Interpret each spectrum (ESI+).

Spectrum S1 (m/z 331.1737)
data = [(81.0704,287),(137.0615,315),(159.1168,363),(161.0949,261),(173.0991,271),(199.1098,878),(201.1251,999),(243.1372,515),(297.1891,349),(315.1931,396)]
Ion formula probably C16H27O7+. The call may need more than this one scan. Elutes at 14.9 min.
Annotated peaks: 81.0704: C6H9+; 159.1168: C12H15+ loss of C4H12O7; 161.0949: C11H13O+ loss of C5H14O6; 199.1098: C14H15O+ loss of C2H12O6; 201.1251: C14H17O+ loss of C2H10O6

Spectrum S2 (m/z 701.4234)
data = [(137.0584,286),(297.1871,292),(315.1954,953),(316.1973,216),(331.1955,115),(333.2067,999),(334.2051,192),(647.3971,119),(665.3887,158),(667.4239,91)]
Ion formula probably C40H61O10+. Elutes at 16.7 min.
Annotated peaks: 315.1954: C20H27O3+; 333.2067: C20H29O4+; 647.3971: C40H55O7+ loss of 3 H2O

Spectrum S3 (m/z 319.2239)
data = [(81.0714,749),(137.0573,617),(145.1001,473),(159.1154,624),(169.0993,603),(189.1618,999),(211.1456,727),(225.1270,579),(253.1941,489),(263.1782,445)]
Ion formula probably C20H31O3+. Elutes at 18.5 min.
Annotated peaks: 81.0714: C6H9+; 145.1001: C11H13+ loss of C9H18O3; 159.1154: C12H15+ loss of C8H16O3; 169.0993: C13H13+ loss of C7H18O3; 189.1618: C14H21+ loss of C6H10O3; 253.1941: C19H25+ loss of CH6O3

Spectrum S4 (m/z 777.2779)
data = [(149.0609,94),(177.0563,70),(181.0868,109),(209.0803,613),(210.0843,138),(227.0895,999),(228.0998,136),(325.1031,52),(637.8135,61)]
Ion formula probably C34H49O20+. This scan alone may not settle the call. Elutes at 3.8 min.
Chance of each structure for C17H24O10 [2M+H]+: Verbenalin, COC(=O)C1=COC(OC2OC(CO)C(O)C(O)C2O)C2C(C)CC(=O)C12 10%; COC(=O)C1=COC(OC2OC(CO)C(O)C(O)C2O)C2=C(CO)CCC12 9%; COC(=O)C1=COC(OC2OC(CO)C(O)C(O)C2O)C2=C(C)C(O)CC12 3%; none of these 78%
Annotated peaks: 149.0609: C9H9O2+; 177.0563: C10H9O3+; 181.0868: C10H13O3+; 209.0803: C11H13O4+; 227.0895: C11H15O5+

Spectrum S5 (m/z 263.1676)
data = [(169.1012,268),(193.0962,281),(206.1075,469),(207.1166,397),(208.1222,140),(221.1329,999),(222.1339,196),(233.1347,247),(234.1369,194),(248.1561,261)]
Reads as calcium adduct ion (CaC15H27O+). Elutes at 18.4 min.

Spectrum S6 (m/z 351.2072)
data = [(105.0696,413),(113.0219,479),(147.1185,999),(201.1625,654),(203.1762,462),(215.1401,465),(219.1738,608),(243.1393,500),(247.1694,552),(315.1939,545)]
Ion formula probably C22H27N2O2+. This scan alone may not settle the call. Elutes at 11.1 min.
Annotated peaks: 105.0696: C8H9+; 147.1185: C11H15+; 201.1625: C15H21+ loss of C7H6N2O2; 219.1738: C15H23O+ loss of C7H4N2O; 243.1393: C16H19O2+ loss of C6H8N2; 247.1694: C16H23O2+ loss of C6H4N2

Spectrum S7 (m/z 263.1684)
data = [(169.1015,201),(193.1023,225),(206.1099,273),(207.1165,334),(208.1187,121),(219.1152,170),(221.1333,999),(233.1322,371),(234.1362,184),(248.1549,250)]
Reads as calcium adduct ion (CaC15H27O+). Elutes at 12.4 min.

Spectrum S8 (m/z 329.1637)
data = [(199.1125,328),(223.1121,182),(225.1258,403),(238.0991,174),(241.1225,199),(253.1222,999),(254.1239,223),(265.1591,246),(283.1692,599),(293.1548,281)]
Reads as calcium adduct ion (CaC15H29O5+). Elutes at 8.9 min.

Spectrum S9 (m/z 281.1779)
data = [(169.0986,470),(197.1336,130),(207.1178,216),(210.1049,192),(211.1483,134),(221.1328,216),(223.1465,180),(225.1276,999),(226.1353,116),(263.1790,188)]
Reads as calcium adduct ion (CaC15H29O2+). Elutes at 18.4 min.

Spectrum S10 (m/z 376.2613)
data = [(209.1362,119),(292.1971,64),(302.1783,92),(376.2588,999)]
Ion formula probably C21H34N3O3+. Elutes at 25.0 min.

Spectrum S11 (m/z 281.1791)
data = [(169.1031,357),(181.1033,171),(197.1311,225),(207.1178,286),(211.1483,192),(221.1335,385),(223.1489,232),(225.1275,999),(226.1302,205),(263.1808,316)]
Reads as calcium adduct ion (CaC15H29O2+). Elutes at 12.4 min.

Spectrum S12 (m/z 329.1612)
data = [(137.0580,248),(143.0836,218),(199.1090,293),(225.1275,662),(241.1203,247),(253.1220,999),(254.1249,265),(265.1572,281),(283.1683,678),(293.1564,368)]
Reads as calcium adduct ion (CaC15H29O5+). Elutes at 10.5 min.

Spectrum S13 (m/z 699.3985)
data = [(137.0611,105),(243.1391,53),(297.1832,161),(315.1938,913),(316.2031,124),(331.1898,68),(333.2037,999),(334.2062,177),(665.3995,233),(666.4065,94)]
Ion formula probably C36H59O13+. Elutes at 16.9 min.
Annotated peaks: 243.1391: C16H19O2+; 297.1832: C20H25O2+; 315.1938: C20H27O3+; 331.1898: C20H27O4+; 333.2037: C20H29O4+

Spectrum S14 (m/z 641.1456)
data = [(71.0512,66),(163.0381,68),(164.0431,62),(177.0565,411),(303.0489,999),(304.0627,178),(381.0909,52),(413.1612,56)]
C31H29O15+; most likely C31H28O15 as [M+H]+. No structure assigned. Class: Flavonoids. This scan alone may not settle the call. Elutes at 7.0 min.
Chance of each structure: COc1ccc(C=CC(=O)OCC2OC(Oc3cc4oc(-c5ccc(O)c(O)c5)cc(=O)c4c(O)c3O)C(O)C(O)C2O)cc1O as [M+H]+ (in silico) 10%; Delphinidin 3-feruloylglucoside, COc1cc(C=CC(=O)OCC2OC(Oc3cc4c(O)cc(O)cc4[o+]c3-c3cc(O)c(O)c(O)c3)C(O)C(O)C2O)ccc1O as [M]+ 4%; none of these 86%
Annotated peaks: 163.0381: C9H7O3+; 177.0565: C10H9O3+; 303.0489: C15H11O7+; 413.1612: C23H25O7+

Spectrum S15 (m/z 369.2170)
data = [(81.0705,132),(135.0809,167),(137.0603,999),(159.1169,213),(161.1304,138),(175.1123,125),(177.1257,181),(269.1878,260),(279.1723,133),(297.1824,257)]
Ion formula probably C19H35ClNaO3+. The call may need more than this one scan. Elutes at 8.5 min.
Annotated peaks: 81.0705: C6H9+; 135.0809: C9H11O+; 159.1169: C12H15+; 279.1723: C14H28ClO3+ loss of C5H7Na

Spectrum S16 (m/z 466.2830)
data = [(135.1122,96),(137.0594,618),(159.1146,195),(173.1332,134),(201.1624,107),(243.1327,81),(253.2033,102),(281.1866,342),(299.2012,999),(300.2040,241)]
Ion formula probably C25H40NO7+. Elutes at 20.7 min.
Annotated peaks: 173.1332: C13H17+; 201.1624: C15H21+; 299.2012: C20H27O2+ loss of C5H13NO5

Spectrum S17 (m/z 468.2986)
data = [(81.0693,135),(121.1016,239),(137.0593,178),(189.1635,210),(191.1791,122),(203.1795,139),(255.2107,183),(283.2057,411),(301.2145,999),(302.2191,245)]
Ion formula probably C25H42NO7+. Elutes at 20.2 min.
Annotated peaks: 81.0693: C6H9+; 121.1016: C9H13+; 189.1635: C14H21+; 191.1791: C14H23+; 203.1795: C15H23+; 255.2107: C19H27+; 301.2145: C20H29O2+ loss of C5H13NO5

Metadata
Species: Eremophila clarkei
Acquired on: micrOTOF-Q II
Study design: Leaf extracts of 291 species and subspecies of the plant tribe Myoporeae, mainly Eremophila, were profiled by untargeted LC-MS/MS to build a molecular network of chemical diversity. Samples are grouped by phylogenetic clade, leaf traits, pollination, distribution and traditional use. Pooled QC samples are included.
This injection: phylogenetic clade: h12; material: leaf extract; setting: eremean
Dataset: Plant tribe Myoporeae: 291 species and subspecies
Keywords: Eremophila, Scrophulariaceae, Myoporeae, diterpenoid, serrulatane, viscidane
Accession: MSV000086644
